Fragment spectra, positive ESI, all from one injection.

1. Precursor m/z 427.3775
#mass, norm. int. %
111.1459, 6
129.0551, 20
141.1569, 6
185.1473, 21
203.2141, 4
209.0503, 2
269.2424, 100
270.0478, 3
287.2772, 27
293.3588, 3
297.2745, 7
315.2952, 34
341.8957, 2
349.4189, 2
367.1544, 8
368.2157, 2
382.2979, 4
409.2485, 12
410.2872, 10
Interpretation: Tentative composition C26H51O4+. Much of the strong signal is not assigned to this ion. Elutes at 60 s.

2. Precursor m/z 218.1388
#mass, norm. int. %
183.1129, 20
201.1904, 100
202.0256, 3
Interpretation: Tentative composition C10H20NO4+. Much of the strong signal is not assigned to this ion. Elutes at 175 s.

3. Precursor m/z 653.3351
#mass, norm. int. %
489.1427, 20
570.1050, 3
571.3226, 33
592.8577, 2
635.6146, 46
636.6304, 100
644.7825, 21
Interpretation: Tentative composition C28H54NaO15+. This ion alone may not settle the call. Elutes at 198 s.

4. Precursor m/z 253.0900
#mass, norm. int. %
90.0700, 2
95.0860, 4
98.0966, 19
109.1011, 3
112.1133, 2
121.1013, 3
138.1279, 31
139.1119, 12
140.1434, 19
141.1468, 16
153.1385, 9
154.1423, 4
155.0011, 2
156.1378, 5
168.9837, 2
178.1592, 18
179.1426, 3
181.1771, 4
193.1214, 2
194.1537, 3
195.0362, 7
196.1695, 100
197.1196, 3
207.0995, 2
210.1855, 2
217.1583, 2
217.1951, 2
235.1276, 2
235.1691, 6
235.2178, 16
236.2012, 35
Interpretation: Unknown. Elutes at 24 s.

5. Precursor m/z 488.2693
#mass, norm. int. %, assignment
95.0496, 6, C6H7O+
97.0656, 9, C6H9O+
99.0440, 33, C5H7O2+
111.0446, 16, C6H7O2+
111.0808, 7, C7H11O+
113.0601, 14, C6H9O2+
115.0757, 5, C6H11O2+
123.0808, 11, C8H11O+
125.0596, 8, C7H9O2+
131.0696, 10, C6H11O3+
133.0859, 100, C6H13O3+
134.0893, 10, 
155.0699, 14, C8H11O3+
163.8343, 5, 
168.1351, 8, 
177.1122, 10, C8H17O4+
199.0981, 7, 
235.0252, 6, C11H7O6+
283.1720, 7, 
306.9880, 5, 
353.3510, 7, 
432.9396, 6, 
Interpretation: Tentative composition C20H42NO12+. Elutes at 194 s.

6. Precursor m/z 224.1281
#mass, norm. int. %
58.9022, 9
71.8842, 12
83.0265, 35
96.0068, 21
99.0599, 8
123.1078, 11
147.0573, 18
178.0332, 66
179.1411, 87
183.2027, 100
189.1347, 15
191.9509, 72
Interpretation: The ion is C12H18NO3+. This scan alone may not settle the call. Much of the strong signal is not assigned to this ion. Elutes at 101 s.

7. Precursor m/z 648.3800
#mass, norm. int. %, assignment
95.0493, 3, 
99.0443, 28, C5H7O2+
103.0394, 2, 
111.0442, 15, C6H7O2+
113.0598, 3, 
117.0912, 3, 
125.0599, 8, C7H9O2+
129.0546, 5, C6H9O3+
131.0703, 10, C6H11O3+
133.0860, 100, C6H13O3+
137.0598, 5, C8H9O2+
151.0963, 4, 
155.0704, 30, C8H11O3+
173.0810, 12, C8H13O4+
175.0964, 7, C8H15O4+
177.1120, 25, C8H17O4+
195.1229, 5, C8H19O5+
199.0964, 9, C10H15O4+
216.1208, 2, 
217.1074, 6, C10H17O5+
219.1225, 2, 
221.1386, 4, C10H21O5+
239.1486, 5, C10H23O6+
243.1226, 6, C12H19O5+
261.1335, 7, C12H21O6+
283.1745, 3, 
287.1490, 7, C14H23O6+
305.1599, 9, C14H25O7+
331.1757, 4, 
349.1853, 5, C16H29O8+
587.3289, 2, 
631.3535, 12, C28H55O15+ (loss of NH3)
Interpretation: C28H58NO15+; most likely C28H54O15 as [M+NH4]+. No structure assigned. Elutes at 179 s.

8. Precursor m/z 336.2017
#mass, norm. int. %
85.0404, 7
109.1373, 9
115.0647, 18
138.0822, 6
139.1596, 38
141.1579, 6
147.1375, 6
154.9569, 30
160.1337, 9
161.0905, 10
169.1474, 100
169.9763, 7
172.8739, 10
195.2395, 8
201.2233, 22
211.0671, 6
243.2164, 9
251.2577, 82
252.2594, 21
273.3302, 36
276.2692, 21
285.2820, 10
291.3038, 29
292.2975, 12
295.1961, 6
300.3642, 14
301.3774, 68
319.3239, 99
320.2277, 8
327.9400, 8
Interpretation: Small ions: 160.1337 C8H18NO2+, 147.1375 C8H19O2+, 85.0404 C3H5N2O+. Elutes at 189 s.

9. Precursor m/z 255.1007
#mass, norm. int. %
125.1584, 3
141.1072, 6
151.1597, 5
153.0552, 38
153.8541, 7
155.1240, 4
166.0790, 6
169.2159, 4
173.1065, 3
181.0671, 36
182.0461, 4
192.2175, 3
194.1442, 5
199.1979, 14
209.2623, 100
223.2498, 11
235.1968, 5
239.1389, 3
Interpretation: Tentative composition C8H19N2O5S+. This scan alone may not settle the call. Much of the strong signal is not assigned to this ion. Elutes at 166 s.

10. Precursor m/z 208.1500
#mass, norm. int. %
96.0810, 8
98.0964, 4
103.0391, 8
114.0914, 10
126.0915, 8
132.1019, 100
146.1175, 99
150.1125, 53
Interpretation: Unassigned. Elutes at 218 s.

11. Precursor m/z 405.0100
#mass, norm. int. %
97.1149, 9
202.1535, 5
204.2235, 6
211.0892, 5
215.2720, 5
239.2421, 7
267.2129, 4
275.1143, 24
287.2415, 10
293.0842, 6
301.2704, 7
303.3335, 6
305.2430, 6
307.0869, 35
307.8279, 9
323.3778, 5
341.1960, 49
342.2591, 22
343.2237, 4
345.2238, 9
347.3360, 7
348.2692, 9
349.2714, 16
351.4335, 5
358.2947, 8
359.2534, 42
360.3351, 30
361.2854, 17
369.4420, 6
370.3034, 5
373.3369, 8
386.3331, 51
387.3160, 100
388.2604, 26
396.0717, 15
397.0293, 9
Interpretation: Tentative composition C9H15N2O12P2+. This scan alone may not settle the call. Much of the strong signal is not assigned to this ion. Elutes at 163 s.

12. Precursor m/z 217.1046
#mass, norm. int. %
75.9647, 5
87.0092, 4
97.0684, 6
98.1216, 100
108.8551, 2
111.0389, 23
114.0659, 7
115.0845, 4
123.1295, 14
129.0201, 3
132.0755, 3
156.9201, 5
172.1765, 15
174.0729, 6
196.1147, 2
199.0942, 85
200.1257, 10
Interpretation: Losses from the precursor: H2O to 199.0942. Small ions: 114.0659 C4H8N3O+. Elutes at 198 s.

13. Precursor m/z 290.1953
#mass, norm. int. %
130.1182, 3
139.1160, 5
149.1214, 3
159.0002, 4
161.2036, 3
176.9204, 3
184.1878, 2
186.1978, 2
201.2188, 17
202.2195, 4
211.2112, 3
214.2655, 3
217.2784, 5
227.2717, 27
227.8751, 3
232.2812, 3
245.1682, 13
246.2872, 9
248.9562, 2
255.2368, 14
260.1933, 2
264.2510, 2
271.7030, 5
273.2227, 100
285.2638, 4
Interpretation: Tentative composition C14H28NO5+. This scan alone may not settle the call. Much of the strong signal is not assigned to this ion. Elutes at 220 s.

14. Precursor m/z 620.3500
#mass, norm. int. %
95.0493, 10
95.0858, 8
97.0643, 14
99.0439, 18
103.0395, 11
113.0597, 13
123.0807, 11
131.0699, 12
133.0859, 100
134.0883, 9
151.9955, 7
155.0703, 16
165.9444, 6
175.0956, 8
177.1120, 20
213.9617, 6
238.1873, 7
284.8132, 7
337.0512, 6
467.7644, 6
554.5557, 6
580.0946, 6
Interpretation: Small ions: 103.0395 C4H7O3+, 95.0858 C7H11+. Elutes at 193 s.

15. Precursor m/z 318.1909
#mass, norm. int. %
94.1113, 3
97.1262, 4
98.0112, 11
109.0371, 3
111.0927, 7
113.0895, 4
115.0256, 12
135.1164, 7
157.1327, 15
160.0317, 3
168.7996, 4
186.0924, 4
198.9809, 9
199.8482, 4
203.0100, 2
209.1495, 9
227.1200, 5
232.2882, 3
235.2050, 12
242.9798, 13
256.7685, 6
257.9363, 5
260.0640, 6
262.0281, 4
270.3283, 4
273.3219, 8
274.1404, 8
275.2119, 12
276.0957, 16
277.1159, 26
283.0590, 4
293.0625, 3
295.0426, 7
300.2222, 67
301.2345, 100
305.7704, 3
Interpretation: Small ions: 135.1164 C10H15+, 111.0927 C6H11N2+. Elutes at 108 s.

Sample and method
Organism: Homo sapiens
Mass spectrometer: LTQ Orbitrap Velos
Study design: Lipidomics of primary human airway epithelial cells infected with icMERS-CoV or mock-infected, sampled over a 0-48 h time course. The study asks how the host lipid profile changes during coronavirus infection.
Sample metadata: time: 12 h; method: lipidomics LC-MS/MS positive mode, HSS T3 column, LTQ Orbitrap Velos; material: primary human airway epithelial cells; treatment: icMERS-CoV infection
Data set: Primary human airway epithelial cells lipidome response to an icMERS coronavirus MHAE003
